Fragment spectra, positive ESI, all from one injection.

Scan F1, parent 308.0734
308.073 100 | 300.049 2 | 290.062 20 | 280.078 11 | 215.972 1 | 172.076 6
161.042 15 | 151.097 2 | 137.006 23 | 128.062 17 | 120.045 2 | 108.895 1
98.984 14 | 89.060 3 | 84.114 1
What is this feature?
Losses from the precursor: H2O to 290.062, CO to 280.078. Fragments with one fitting formula: 89.060 C4H9O2+. Formula candidates: C18H14NO2S+, score 0.25; C10H18N3O4S2+, score 0.13. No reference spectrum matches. It comes off at 309 s.

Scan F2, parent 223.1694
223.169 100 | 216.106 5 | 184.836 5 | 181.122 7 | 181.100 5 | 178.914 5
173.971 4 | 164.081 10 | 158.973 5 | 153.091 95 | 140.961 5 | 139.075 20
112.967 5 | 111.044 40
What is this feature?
Formula candidates: C14H23O2+, score 0.62. Under C14H23O2+: peaks explained: 181.122 C11H17O2+, 153.091 C9H13O2+, 139.075 C8H11O2+, 111.044 C6H7O2+. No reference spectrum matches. It comes off at 293 s.

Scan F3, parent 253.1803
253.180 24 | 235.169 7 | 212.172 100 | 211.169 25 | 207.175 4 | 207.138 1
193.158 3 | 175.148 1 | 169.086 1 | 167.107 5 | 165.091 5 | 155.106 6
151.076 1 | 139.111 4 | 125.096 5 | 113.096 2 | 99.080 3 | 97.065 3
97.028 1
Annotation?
C15H25O3+; most likely C15H24O3 as [M+H]+. No structure assigned. Much of the strong signal is not assigned to this ion. It comes off at 261 s.

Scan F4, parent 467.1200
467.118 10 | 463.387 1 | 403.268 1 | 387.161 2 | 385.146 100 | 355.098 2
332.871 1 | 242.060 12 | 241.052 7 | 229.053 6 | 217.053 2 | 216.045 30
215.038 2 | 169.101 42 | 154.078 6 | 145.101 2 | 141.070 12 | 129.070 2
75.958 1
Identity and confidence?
Fragments with one fitting formula: 169.101 C13H13+, 141.070 C11H9+. No formula scored well. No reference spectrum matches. It comes off at 263 s.

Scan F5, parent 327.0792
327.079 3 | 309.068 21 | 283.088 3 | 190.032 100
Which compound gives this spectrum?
C17H15N2O3S+; most likely C17H14N2O3S as [M+H]+. No structure assigned. Estimated probability 0.89. It comes off at 304 s.
Assigned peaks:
- m/z 190.032 C10H8NOS+
- m/z 309.068 C17H13N2O2S+ (H2O lost)
- m/z 327.079 precursor

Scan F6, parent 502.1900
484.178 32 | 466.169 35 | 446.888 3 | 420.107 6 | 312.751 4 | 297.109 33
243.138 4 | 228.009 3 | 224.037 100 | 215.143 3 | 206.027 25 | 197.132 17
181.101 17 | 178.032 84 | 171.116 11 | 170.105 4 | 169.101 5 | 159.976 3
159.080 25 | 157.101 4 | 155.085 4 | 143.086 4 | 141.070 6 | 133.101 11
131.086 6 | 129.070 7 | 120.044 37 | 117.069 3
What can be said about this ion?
Ion formula probably C26H32NO7S+. Estimated probability 0.51. It comes off at 287 s.
Assigned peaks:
- m/z 120.044 C7H6NO+
- m/z 129.070 C10H9+
- m/z 131.086 C10H11+
- m/z 133.101 C10H13+
- m/z 141.070 C11H9+
- m/z 155.085 C12H11+
- m/z 157.101 C12H13+
- m/z 159.080 C11H11O+
- m/z 169.101 C13H13+
- m/z 171.116 C13H15+
- m/z 178.032 C9H8NOS+
- m/z 181.101 C14H13+
- m/z 197.132 C15H17+
- m/z 206.027 C10H8NO2S+
- m/z 224.037 C10H10NO3S+
- m/z 243.138 C16H19O2+
- m/z 466.169 C26H28NO5S+ (2 H2O lost)
- m/z 484.178 C26H30NO6S+ (H2O lost)

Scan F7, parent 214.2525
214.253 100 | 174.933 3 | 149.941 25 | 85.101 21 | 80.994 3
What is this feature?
The ion is C14H32N+. It comes off at 301 s.

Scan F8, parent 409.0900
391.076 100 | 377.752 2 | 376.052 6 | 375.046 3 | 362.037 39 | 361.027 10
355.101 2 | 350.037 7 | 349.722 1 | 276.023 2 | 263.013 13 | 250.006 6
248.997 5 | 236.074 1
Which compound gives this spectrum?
Formula candidates: C20H20Cl2FN2O2+, score 0.46; C21H20ClFKN2O+, score 0.42. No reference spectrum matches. It comes off at 292 s.

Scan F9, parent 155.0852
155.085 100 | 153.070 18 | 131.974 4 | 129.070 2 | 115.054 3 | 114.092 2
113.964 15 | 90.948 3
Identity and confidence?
The ion is C12H11+. May be an in-source fragment. It comes off at 244 s.

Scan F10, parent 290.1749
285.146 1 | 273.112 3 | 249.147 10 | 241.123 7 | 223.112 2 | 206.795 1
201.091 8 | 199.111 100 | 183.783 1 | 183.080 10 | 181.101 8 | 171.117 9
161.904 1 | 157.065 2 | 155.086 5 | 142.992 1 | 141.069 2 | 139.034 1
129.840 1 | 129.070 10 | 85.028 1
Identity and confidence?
Ion formula probably C17H24NO3+. Another ion of the same compound would help confirm this. Estimated probability 0.84. It comes off at 251 s.
Assigned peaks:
- m/z 129.070 C10H9+
- m/z 155.086 C12H11+
- m/z 171.117 C13H15+
- m/z 181.101 C14H13+
- m/z 199.111 C14H15O+ (C3H9NO2 lost)
- m/z 201.091 C13H13O2+ (C4H11NO lost)
- m/z 241.123 C16H17O2+ (CH7NO lost)
- m/z 249.147 C15H21O3+ (C2H3N lost)

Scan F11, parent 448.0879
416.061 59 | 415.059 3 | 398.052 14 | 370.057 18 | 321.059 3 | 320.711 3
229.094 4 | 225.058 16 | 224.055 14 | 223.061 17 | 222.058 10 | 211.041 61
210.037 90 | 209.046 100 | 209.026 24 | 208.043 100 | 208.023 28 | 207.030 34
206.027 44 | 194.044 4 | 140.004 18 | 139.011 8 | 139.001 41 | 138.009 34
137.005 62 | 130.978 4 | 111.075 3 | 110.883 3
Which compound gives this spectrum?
C21H22NO6S2+; most likely C21H21NO6S2 as [M+H]+. No structure assigned. A better scan would help confirm this. Estimated probability 0.85. It comes off at 291 s.
Assigned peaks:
- m/z 137.005 C7H5OS+
- m/z 206.027 C10H8NO2S+
- m/z 207.030 C11H11S2+
- m/z 208.023 C9H6NO5+
- m/z 208.043 C10H10NO2S+
- m/z 209.026 C10H9O3S+
- m/z 209.046 C11H13S2+
- m/z 210.037 C13H8NS+
- m/z 222.058 C11H12NO2S+
- m/z 223.061 C12H15S2+
- m/z 224.055 C10H10NO5+
- m/z 225.058 C11H13O3S+
- m/z 370.057 C19H16NO3S2+ (C2H6O3 lost)
- m/z 398.052 C20H16NO4S2+ (CH6O2 lost)
- m/z 416.061 C20H18NO5S2+ (CH4O lost)

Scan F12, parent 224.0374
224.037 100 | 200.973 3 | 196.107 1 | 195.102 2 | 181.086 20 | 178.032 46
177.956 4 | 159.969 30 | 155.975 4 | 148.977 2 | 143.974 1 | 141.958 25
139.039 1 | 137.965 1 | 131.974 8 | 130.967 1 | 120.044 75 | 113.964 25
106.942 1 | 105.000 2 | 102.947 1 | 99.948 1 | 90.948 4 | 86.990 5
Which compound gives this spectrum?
Tentatively Dihydroaeruginoic acid, O=C(O)C1CSC(c2ccccc2O)=N1 (C10H9NO3S, [M+H]+). Class: Carboxylic acids and derivatives. Estimated probability 0.65. It comes off at 274 s.
Possible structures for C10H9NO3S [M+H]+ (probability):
- Dihydroaeruginoic acid, O=C(O)C1CSC(c2ccccc2O)=N1, p=65%
- O=C(O)C1CSC(c2ccc(O)cc2)=N1, p=4%
- O=C(O)C1CN=C(c2cccc(O)c2)S1, p=4%
- O=C(O)C1CN=C(c2ccccc2O)S1, p=3%
- not listed, p=24%
Assigned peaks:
- m/z 86.990 C3H3OS+
- m/z 113.964 C3NO2S+
- m/z 120.044 C7H6NO+
- m/z 131.974 C3H2NO3S+ (C7H8 lost)
- m/z 141.958 C4NO3S+ (C6H10 lost)
- m/z 178.032 C9H8NOS+ (CH2O2 lost)
- m/z 224.037 precursor

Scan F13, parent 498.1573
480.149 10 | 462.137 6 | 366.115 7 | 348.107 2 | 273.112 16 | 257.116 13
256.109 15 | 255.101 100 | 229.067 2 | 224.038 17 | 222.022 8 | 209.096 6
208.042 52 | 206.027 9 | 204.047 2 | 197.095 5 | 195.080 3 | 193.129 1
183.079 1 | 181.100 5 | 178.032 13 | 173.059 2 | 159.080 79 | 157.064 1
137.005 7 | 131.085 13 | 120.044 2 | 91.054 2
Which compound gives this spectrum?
Formula candidates: C26H28NO7S+, score 0.75; C20H29NNaO12+, score 0.13. Top candidate: [M+H]+ of C26H27NO7S. Under C26H28NO7S+: assigned ions: 480.149 C26H26NO6S+, 462.137 C26H24NO5S+, 366.115 C21H20NO3S+, 273.112 C16H17O4+, 257.116 C16H17O3+, 255.101 C16H15O3+, 224.038 C10H10NO3S+, 222.022 C10H8NO3S+, 209.096 C15H13O+, 208.042 C10H10NO2S+, 206.027 C10H8NO2S+, 197.095 C14H13O+, 181.100 C14H13+, 178.032 C9H8NOS+, 159.080 C11H11O+, 137.005 C7H5OS+, 131.085 C10H11+. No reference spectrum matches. It comes off at 265 s.

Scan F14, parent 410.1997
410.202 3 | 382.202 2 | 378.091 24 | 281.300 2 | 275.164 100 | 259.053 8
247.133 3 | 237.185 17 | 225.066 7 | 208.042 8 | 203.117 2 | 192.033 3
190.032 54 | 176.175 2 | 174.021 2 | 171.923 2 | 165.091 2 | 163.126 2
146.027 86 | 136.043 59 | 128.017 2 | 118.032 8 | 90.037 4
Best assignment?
Formula candidates: C21H32NO5S+, score 0.66. Top candidate: [M+H]+ of C21H31NO5S. Under C21H32NO5S+: assigned ions: 275.164 C17H23O3+, 237.185 C15H25O2+, 208.042 C10H10NO2S+, 190.032 C10H8NOS+, 146.027 C5H8NO2S+, 136.043 C4H10NO2S+, 118.032 C4H8NOS+. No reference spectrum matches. It comes off at 269 s.

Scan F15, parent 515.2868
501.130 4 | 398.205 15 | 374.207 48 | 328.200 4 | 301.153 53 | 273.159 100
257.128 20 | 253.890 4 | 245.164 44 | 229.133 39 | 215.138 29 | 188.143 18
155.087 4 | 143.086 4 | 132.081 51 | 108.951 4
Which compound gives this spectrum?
Fragments with one fitting formula: 132.081 C9H10N+. Formula candidates: C27H39N4O6+, score 0.15. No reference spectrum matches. It comes off at 240 s.

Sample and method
Species: Pseudomonas
Instrument: Q Exactive
Preparation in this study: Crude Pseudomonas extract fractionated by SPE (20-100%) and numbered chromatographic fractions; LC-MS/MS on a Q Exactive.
Title: Fractions Pseudomonas
MassIVE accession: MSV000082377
